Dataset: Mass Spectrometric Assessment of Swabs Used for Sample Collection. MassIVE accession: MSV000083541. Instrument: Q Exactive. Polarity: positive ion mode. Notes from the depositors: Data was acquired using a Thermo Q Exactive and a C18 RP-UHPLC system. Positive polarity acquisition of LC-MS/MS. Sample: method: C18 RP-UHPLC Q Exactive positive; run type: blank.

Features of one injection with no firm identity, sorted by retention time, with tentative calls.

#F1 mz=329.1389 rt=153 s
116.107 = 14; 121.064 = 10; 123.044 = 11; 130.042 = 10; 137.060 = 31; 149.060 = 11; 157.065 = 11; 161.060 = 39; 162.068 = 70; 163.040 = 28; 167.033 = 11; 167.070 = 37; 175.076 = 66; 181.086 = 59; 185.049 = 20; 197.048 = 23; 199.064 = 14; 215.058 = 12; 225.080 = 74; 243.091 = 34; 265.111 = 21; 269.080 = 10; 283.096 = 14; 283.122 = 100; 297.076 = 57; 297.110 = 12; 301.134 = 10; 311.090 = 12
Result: Composition C19H21O5+; not identified further. This scan alone may not settle the call.

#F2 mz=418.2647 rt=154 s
73.029 = 3; 87.044 = 100 C4H7O2+; 89.060 = 16 C4H9O2+; 95.049 = 3; 113.060 = 9 C6H9O2+; 131.070 = 14 C6H11O3+; 133.086 = 12 C6H13O3+; 153.037 = 2; 175.097 = 11 C8H15O4+; 181.049 = 8 C9H9O4+; 191.071 = 2; 315.846 = 2; 410.086 = 2
Result: [M+NH4]+ of C17H36O10; a weak lead is COC(O)COCCOCCOCCOCCOCCOCCOCCO or something close to it.
Candidates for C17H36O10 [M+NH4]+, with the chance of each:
- COC(O)COCCOCCOCCOCCOCCOCCOCCO 0.17
- something else 0.83

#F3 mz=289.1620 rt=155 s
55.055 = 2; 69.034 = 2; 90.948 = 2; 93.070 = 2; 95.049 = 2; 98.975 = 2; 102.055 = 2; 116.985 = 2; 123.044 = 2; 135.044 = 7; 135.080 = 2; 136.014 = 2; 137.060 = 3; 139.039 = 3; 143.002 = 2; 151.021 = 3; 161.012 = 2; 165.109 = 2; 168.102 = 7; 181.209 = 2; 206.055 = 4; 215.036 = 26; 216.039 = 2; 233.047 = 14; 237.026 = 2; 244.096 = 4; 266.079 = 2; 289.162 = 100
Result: Composition C12H26NaO6+; not identified further. This ion alone may not settle the call.

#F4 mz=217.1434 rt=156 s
55.018 = 6 C3H3O+ (loss of C8H18O3); 55.055 = 58 C4H7+ (loss of C7H14O4); 57.034 = 26 C3H5O+ (loss of C8H16O3); 67.055 = 17 C5H7+ (loss of C6H14O4); 69.034 = 6 C4H5O+ (loss of C7H16O3); 69.070 = 15 C5H9+ (loss of C6H12O4); 79.054 = 41 C6H7+ (loss of C5H14O4); 81.070 = 24 C6H9+ (loss of C5H12O4); 83.049 = 7 C5H7O+ (loss of C6H14O3); 83.086 = 35 C6H11+ (loss of C5H10O4); 95.086 = 3; 97.101 = 100 C7H13+ (loss of C4H8O4); 98.105 = 3; 107.086 = 35 C8H11+ (loss of C3H10O4); 119.086 = 2; 125.096 = 60 C8H13O+ (loss of C3H8O3); 131.086 = 2; 136.905 = 3; 143.107 = 9 C8H15O2+ (loss of C3H6O2); 156.057 = 6; 157.065 = 3; 159.081 = 3; 175.076 = 2; 175.112 = 2; 189.091 = 3; 199.112 = 3; 202.063 = 2; 217.144 = 84 precursor
Result: Tentatively the lipid MG 8:0;O (C11H22O5, [M+H-H2O]+).

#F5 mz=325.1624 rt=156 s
69.034 = 1 C4H5O+; 81.034 = 2 C5H5O+; 84.917 = 1; 87.045 = 1 C4H7O2+; 89.060 = 1 C4H9O2+; 89.937 = 1; 95.049 = 1 C6H7O+; 97.028 = 1 C5H5O2+; 99.044 = 1 C5H7O2+; 107.050 = 1 C7H7O+; 109.065 = 1 C7H9O+; 123.080 = 1 C8H11O+; 127.028 = 1; 137.060 = 2 C8H9O2+ (loss of C7H17NaO4); 146.934 = 1; 181.050 = 10; 227.025 = 1; 234.087 = 1; 251.126 = 6 C12H20NaO4+ (loss of C3H6O2); 255.184 = 1; 267.121 = 2 C12H20NaO5+ (loss of C3H6O); 274.246 = 1; 281.136 = 1 C13H22NaO5+ (loss of C2H4O); 289.143 = 1; 307.118 = 1; 307.151 = 11 C15H24NaO5+ (loss of H2O); 325.162 = 100 precursor
Result: Ion C15H26NaO6+, likely [M+Na]+ of C15H26O6; structure open.

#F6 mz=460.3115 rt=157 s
73.065 = 2; 87.044 = 5 C4H7O2+; 89.060 = 100 C4H9O2+; 90.063 = 2; 107.071 = 2; 131.071 = 3; 133.086 = 77 C6H13O3+; 134.089 = 3; 177.112 = 23 C8H17O4+; 221.139 = 4 C10H21O5+; 327.202 = 2; 371.229 = 2; 415.255 = 16 C18H39O10+ (loss of C2H7N); 416.261 = 2; 460.312 = 4 precursor
Result: Tentatively PEG-10EO, CCOCCOCCOCCOCCOCCOCCOCCOCCOCCO (C20H42O10, [M+NH4]+).
Candidates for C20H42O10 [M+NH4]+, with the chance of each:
- PEG-10EO, CCOCCOCCOCCOCCOCCOCCOCCOCCOCCO 0.55
- something else 0.45

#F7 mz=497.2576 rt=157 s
324.663 = 1; 392.359 = 1; 479.247 = 62 C20H40NaO11+ (loss of H2O); 480.253 = 7; 497.258 = 100 precursor
Result: [M+Na]+ of C20H42O12; a weak lead is OCCOCCOCCOCCOCCOOCCOCCOCCOCCOCCO or something close to it. This ion alone may not settle the call.

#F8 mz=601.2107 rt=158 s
89.932 = 2; 112.008 = 2; 125.021 = 5 C4H6NaO3+; 127.866 = 2; 142.816 = 2; 153.052 = 2 C6H10NaO3+; 169.047 = 4 C6H10NaO4+; 205.048 = 32 C9H10NaO4+; 213.074 = 21 C8H14NaO5+; 221.282 = 2; 232.760 = 2; 249.011 = 2; 255.085 = 4 C10H16NaO6+; 266.075 = 2; 267.083 = 8 C11H16NaO6+; 341.119 = 4 C14H22NaO8+; 357.116 = 32 C14H22NaO9+; 541.190 = 3 C23H34NaO13+ (loss of C2H4O2); 601.211 = 100 precursor
Result: Tentative composition C25H38NaO15+.

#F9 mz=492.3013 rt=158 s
59.050 = 2; 69.034 = 2; 73.029 = 5 C3H5O2+; 73.065 = 4; 87.044 = 100 C4H7O2+; 88.048 = 1; 89.060 = 27 C4H9O2+; 95.049 = 6 C6H7O+; 113.060 = 18 C6H9O2+; 117.091 = 4; 131.070 = 12 C6H11O3+; 133.086 = 14 C6H13O3+; 157.086 = 4; 175.097 = 5 C8H15O4+; 177.112 = 3; 219.121 = 1; 447.348 = 1
Result: [M+NH4]+ of C20H42O12; a weak lead is OCCOCCOCCOCCOCCOOCCOCCOCCOCCOCCO or something close to it. Likely class: Organooxygen compounds.
Candidates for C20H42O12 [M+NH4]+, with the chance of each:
- OCCOCCOCCOCCOCCOOCCOCCOCCOCCOCCO 0.20
- something else 0.80

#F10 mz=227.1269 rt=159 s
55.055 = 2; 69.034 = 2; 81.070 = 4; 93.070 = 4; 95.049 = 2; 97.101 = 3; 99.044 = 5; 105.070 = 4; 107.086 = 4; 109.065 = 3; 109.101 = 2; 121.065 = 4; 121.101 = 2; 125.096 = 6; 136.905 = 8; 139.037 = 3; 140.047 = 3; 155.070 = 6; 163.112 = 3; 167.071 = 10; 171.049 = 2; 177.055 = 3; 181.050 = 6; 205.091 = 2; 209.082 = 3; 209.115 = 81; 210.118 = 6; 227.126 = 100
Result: By mass alone: 155.070 C8H11O3+, 125.096 C8H13O+, 99.044 C5H7O2+, 93.070 C7H9+.

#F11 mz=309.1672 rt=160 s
87.044 = 1 C4H7O2+; 95.049 = 2 C6H7O+; 95.086 = 2 C7H11+; 99.044 = 2 C5H7O2+; 99.081 = 1 C6H11O+; 109.065 = 2 C7H9O+; 111.081 = 2 C7H11O+ (loss of C8H15NaO4); 112.087 = 2; 121.065 = 1 C8H9O+ (loss of C7H17NaO4); 123.081 = 2 C8H11O+ (loss of C7H15NaO4); 139.076 = 2 C8H11O2+ (loss of C7H15NaO3); 149.097 = 1 C10H13O+ (loss of C5H13NaO4); 151.075 = 1 C9H11O2+ (loss of C6H15NaO3); 153.090 = 2 C9H13O2+ (loss of C6H13NaO3); 163.112 = 2 C11H15O+ (loss of C4H11NaO4); 167.070 = 12 C9H11O3+ (loss of C6H15NaO2); 187.112 = 1 C13H15O+ (loss of C2H11NaO4); 189.128 = 2 C13H17O+ (loss of C2H9NaO4); 204.138 = 2; 205.122 = 3 C13H17O2+ (loss of C2H9NaO3); 222.150 = 4; 223.133 = 2 C13H19O3+ (loss of C2H7NaO2); 233.119 = 2; 251.102 = 1; 251.125 = 13 C12H20NaO4+ (loss of C3H6O); 291.122 = 5; 291.157 = 6 C15H24NaO4+ (loss of H2O); 309.168 = 100 precursor
Result: Tentative composition C15H26NaO5+.

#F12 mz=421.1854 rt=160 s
107.049 = 16 C7H7O+; 121.065 = 11 C8H9O+; 123.044 = 12 C7H7O2+; 129.070 = 10 C10H9+; 137.060 = 17 C8H9O2+; 147.044 = 29 C9H7O2+; 147.081 = 13 C10H11O+; 149.060 = 22 C9H9O2+; 153.055 = 14 C8H9O3+; 157.065 = 16 C11H9O+; 163.076 = 8 C10H11O2+; 167.071 = 76 C9H11O3+; 175.076 = 100 C11H11O2+; 179.070 = 8 C10H11O3+; 180.078 = 7; 181.086 = 95 C10H13O3+; 193.086 = 13 C11H13O3+; 269.081 = 13; 271.097 = 13 C16H15O4+ (loss of C6H14O4); 279.103 = 7; 297.112 = 9; 301.107 = 25 C17H17O5+ (loss of C5H12O3); 303.122 = 8 C17H19O5+ (loss of C5H10O3); 329.139 = 19 C19H21O5+ (loss of C3H8O3); 332.127 = 8; 346.141 = 25 C19H22O6+•; 347.149 = 35 C19H23O6+ (loss of C3H6O2); 421.192 = 8
Result: Ion C22H29O8+, likely [M+H]+ of C22H28O8; structure open.

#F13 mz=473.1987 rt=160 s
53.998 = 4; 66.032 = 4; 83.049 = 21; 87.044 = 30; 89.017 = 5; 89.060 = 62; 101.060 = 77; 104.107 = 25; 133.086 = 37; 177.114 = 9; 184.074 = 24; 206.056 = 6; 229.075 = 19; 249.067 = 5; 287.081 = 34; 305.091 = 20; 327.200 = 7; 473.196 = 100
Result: By mass alone: 133.086 C6H13O3+, 104.107 C5H14NO+, 101.060 C5H9O2+, 89.060 C4H9O2+, 87.044 C4H7O2+, 83.049 C5H7O+. Often a marker: 133.086 (polyethylene glycol unit), 104.107 (choline), 89.060 (polyethylene glycol unit); isomers are possible.

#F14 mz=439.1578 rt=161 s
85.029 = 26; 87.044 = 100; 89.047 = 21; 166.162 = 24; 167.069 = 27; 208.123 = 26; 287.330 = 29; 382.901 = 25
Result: By mass alone: 87.044 C4H7O2+, 85.029 C4H5O2+.

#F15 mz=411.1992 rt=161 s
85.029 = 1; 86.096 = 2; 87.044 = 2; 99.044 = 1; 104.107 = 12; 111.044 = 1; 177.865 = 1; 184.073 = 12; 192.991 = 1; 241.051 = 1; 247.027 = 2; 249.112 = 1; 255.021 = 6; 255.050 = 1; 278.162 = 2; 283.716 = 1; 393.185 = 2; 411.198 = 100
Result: By mass alone: 111.044 C6H7O2+, 104.107 C5H14NO+, 99.044 C5H7O2+, 87.044 C4H7O2+, 86.096 C5H12N+, 85.029 C4H5O2+. Often a marker: 104.107 (choline); isomers are possible.

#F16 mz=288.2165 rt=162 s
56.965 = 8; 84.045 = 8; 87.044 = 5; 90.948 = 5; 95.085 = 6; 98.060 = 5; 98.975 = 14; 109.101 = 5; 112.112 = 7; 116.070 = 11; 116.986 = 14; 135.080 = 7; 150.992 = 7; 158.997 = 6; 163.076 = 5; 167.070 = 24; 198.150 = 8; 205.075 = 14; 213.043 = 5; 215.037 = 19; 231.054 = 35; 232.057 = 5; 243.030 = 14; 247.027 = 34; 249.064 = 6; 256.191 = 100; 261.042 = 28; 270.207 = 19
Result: Composition C15H30NO4+; not identified further. Much of the strong signal is not assigned to this ion.

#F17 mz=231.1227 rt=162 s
55.055 = 20 C4H7+ (loss of C7H12O5); 56.965 = 11; 57.034 = 13 C3H5O+ (loss of C8H14O4); 69.070 = 28 C5H9+ (loss of C6H10O5); 83.086 = 98 C6H11+ (loss of C5H8O5); 90.948 = 8; 93.070 = 7 C7H9+ (loss of C4H10O5); 95.086 = 12 C7H11+ (loss of C4H8O5); 111.080 = 51 C7H11O+ (loss of C4H8O4); 117.038 = 16; 129.091 = 12 C7H13O2+ (loss of C4H6O3); 139.076 = 10 C8H11O2+ (loss of C3H8O3); 143.085 = 9; 151.070 = 29; 157.086 = 25 C8H13O3+ (loss of C3H6O2); 160.075 = 9; 171.032 = 10; 171.117 = 27; 173.096 = 11; 175.028 = 10; 175.097 = 68 C8H15O4+ (loss of C3H4O); 184.169 = 27; 185.026 = 19; 189.127 = 9; 195.033 = 9; 197.049 = 8; 213.044 = 100; 213.128 = 8
Result: Composition C11H19O5+; not identified further.
Candidates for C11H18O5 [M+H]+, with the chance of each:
- 8-(oxiran-2-ylmethoxy)-8-oxooctanoic acid, O=C(O)CCCCCCC(=O)OCC1CO1 0.22
- something else 0.78

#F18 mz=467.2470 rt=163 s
83.010 = 13; 84.018 = 11; 95.010 = 37; 96.018 = 12 C3H2N3O+; 97.107 = 9; 112.014 = 10 C3H2N3O2+; 113.021 = 67; 120.966 = 9; 123.044 = 12 C7H7O2+; 147.925 = 9; 163.027 = 15 C8H5NO3+•; 183.965 = 9; 185.042 = 100 C6H7N3O4+•; 201.037 = 17 C6H7N3O5+•; 203.053 = 12 C6H9N3O5+•; 215.036 = 11; 216.040 = 9 C10H6N3O3+; 230.055 = 19 C11H8N3O3+; 231.055 = 15; 234.051 = 10 C10H8N3O4+; 247.026 = 19; 259.079 = 40 C9H13N3O6+•; 435.220 = 55
Result: Tentative composition C22H35N4O7+. This scan alone may not settle the call.

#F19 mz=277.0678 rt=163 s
90.948 = 2; 95.085 = 3; 118.943 = 2; 125.060 = 1; 129.052 = 90 C4H10NaO3+ (loss of C8H4O3); 130.056 = 2; 136.953 = 3; 176.948 = 3; 185.026 = 4; 191.037 = 3; 231.032 = 2; 255.020 = 11; 259.093 = 5; 277.069 = 100 precursor
Result: Ion C12H14NaO6+, likely [M+Na]+ of C12H14O6; structure open. This scan alone may not settle the call.
